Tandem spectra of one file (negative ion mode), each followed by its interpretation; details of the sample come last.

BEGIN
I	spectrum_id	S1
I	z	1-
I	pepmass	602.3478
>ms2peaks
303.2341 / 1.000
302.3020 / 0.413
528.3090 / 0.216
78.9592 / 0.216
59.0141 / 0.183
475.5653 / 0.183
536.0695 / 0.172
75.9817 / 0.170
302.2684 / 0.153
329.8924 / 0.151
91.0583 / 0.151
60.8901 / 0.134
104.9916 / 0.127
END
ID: Tentative composition C30H53NO9P-. A better scan would help confirm this. RT = 14.4 min Energy setting: 40.

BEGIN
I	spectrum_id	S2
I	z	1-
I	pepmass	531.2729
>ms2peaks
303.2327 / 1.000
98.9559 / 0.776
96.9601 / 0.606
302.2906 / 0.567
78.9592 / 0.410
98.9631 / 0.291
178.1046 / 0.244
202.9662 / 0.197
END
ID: Ion formula C26H44O9P-; adduct and structure open. A better scan would help confirm this. The spectrum may be mixed. RT = 14.3 min Energy setting: 40.

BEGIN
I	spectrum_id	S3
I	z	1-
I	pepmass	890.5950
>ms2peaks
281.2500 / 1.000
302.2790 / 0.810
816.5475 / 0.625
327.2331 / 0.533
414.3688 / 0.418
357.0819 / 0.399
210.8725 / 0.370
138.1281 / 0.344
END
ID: Likely the lipid PC 40:7 (C48H82NO8P, [M+CH3COO]-). RT = 14.4 min Energy setting: 40.

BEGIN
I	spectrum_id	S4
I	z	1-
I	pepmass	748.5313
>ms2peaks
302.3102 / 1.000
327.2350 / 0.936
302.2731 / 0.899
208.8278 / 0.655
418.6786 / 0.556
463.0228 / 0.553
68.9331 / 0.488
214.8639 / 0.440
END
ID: Tentative composition C43H75NO7P-. A better scan would help confirm this. RT = 14.4 min Energy setting: 40.

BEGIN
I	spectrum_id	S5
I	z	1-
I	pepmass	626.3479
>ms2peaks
327.2335 / 1.000 C22H31O2-
552.3112 / 0.688 C29H47NO7P-
382.1612 / 0.547
381.1609 / 0.390
59.0140 / 0.380 C2H3O2-
283.2434 / 0.271 C21H31-
78.9594 / 0.243 O3P-
364.1500 / 0.163
363.1490 / 0.143
302.3024 / 0.120
242.0812 / 0.090 C7H17NO6P-
210.9550 / 0.039
195.8917 / 0.034
64.9877 / 0.034
END
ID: Tentatively the lipid LPC 22:6 (C30H50NO7P, [M+CH3COO]-). RT = 14.4 min Energy setting: 40.

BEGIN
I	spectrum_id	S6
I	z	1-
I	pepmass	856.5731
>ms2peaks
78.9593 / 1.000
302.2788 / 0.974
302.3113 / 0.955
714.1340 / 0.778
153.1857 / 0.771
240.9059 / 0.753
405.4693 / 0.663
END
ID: Tentative composition C46H83NO11P-. Some main peaks are unassigned, so the spectrum may be mixed. RT = 14.3 min Energy setting: 40.

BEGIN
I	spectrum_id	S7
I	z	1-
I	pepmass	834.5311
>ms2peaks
302.2926 / 1.000
283.2647 / 0.991 C18H35O2-
152.9960 / 0.700 C3H6O5P-
78.9594 / 0.608 O3P-
747.5007 / 0.497 C43H72O8P-
419.2567 / 0.480 C21H40O6P-
454.7260 / 0.251
58.0208 / 0.229
197.8723 / 0.224
97.9899 / 0.221
END
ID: Ion formula C46H77NO10P-; adduct and structure open. Likely class: Glycerophospholipids. RT = 14.4 min Energy setting: 40.

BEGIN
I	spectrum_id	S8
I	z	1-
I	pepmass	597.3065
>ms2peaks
597.3049 / 1.000 C27H50O12P- precursor
302.2758 / 0.947
152.9970 / 0.759 C3H6O5P-
78.9595 / 0.733 O3P-
136.9662 / 0.436
52.0402 / 0.412
END
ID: Likely formula C27H51O12P ([M-H]-, ion C27H50O12P-). Likely class: Glycerophospholipids. A better scan would help confirm this. RT = 14.4 min Energy setting: 40.

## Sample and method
Instrument: Thermo Q Exactive HF hybrid Orbitrap
Study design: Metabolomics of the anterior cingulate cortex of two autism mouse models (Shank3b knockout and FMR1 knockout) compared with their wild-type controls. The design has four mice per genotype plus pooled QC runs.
Run type: pooled QC
Sample metadata: material: Brain cortex; chromatography: Reversed phase; Thermo Hypersil GOLD aQ (100 x 2.1mm,1.9um)
Study: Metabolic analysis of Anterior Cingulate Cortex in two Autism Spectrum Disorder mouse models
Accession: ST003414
